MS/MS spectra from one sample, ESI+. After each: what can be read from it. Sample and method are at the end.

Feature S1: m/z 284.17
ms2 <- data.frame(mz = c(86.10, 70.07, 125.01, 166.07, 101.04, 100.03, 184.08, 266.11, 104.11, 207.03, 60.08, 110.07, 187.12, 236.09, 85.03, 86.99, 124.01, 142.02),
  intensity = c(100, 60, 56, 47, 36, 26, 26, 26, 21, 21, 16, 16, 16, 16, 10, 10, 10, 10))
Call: Best ion formula, uncertain: C12H22N5O3+. The call may need more than this one scan. Elutes at 6.0 min.

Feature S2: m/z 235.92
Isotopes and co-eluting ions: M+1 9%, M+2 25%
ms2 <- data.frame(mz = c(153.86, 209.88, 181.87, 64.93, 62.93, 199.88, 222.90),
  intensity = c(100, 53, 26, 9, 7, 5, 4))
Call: Reads as inorganic or metal-containing ion. Elutes at 6.4 min.

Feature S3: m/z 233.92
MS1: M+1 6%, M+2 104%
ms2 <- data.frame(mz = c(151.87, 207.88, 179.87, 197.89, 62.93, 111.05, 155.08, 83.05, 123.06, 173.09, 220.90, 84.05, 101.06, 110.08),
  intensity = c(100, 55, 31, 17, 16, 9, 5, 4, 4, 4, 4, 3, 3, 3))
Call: Reads as inorganic or metal-containing ion. Elutes at 6.4 min.

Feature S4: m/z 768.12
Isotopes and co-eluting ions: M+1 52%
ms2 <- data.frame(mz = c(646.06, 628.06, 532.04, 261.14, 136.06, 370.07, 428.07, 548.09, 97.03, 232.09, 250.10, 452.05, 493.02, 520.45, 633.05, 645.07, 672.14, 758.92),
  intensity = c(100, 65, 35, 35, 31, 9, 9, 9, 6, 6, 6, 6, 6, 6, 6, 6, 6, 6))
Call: [M+H]+ of C21H36N7O16P3S; a weak lead is Coenzyme a, CC(C)(COP(=O)(O)OP(=O)(O)OCC1OC(n2cnc3c(N)ncnc32)C(O)C1OP(=O)(O)O)C(O)C(=O)NCCC(=O)NCCS or something close to it. Elutes at 6.9 min.
Structure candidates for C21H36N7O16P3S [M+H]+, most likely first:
- Coenzyme a, CC(C)(COP(=O)(O)OP(=O)(O)OCC1OC(n2cnc3c(N)ncnc32)C(O)C1OP(=O)(O)O)C(O)C(=O)NCCC(=O)NCCS 0.32
- none of these 0.68

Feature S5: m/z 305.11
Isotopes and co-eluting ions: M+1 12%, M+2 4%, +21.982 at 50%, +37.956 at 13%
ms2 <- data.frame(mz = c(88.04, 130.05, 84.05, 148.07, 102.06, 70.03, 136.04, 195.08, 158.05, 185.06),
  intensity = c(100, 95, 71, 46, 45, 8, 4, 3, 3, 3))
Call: Ion C10H17N4O7+, likely [M+H]+ of C10H16N4O7; structure open. Elutes at 7.0 min.

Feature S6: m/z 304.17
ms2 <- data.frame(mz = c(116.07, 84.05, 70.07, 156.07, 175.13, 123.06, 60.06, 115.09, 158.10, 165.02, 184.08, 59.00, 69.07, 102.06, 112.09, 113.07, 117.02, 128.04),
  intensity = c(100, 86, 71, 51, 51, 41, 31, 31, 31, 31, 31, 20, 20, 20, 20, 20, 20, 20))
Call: Best ion formula, uncertain: C14H26NO6+. The call may need more than this one scan. Elutes at 7.0 min.

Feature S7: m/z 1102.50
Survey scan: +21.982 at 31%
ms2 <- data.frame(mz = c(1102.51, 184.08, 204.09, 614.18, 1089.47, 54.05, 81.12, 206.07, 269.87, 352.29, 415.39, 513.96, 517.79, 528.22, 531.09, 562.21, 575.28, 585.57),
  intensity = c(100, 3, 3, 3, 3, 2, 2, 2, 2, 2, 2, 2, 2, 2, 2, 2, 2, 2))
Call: Best ion formula, uncertain: C52H80NO24+. This scan alone may not settle the call. Elutes at 7.9 min.

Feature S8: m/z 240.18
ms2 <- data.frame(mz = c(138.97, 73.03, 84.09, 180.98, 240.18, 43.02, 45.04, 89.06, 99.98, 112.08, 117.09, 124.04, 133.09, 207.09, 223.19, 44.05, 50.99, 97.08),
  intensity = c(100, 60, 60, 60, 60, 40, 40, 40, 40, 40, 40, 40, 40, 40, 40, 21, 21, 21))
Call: Best ion formula, uncertain: C10H26NO5+. The call may need more than this one scan. Elutes at 8.6 min.

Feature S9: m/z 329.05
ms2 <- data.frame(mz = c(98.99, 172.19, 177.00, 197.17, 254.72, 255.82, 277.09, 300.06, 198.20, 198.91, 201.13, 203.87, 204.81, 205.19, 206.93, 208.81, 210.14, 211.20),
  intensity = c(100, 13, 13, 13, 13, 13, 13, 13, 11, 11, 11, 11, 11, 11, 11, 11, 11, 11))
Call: Reads as inorganic or metal-containing ion. This scan alone may not settle the call. Elutes at 9.7 min.

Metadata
Organism or sample type: Homo sapiens
Acquired on: ABI Sciex 6600 TripleTOF
Preparation in this study: Cells extracted with acetonitrile:methanol:water 2:2:1 with labeled internal standards, homogenized, sonicated, dried, reconstituted in 50% acetonitrile; HILIC (BEH Amide) UPLC with TripleTOF 6600 IDA, positive mode.
Material: breast cancer cells
Strain: MCF-7
Genotype: YEATS8 knockdown
Run details: chromatography: Reversed phase; ACQUITY UPLC BEH Amide (100 x 2.1mm,1.7um)
Title: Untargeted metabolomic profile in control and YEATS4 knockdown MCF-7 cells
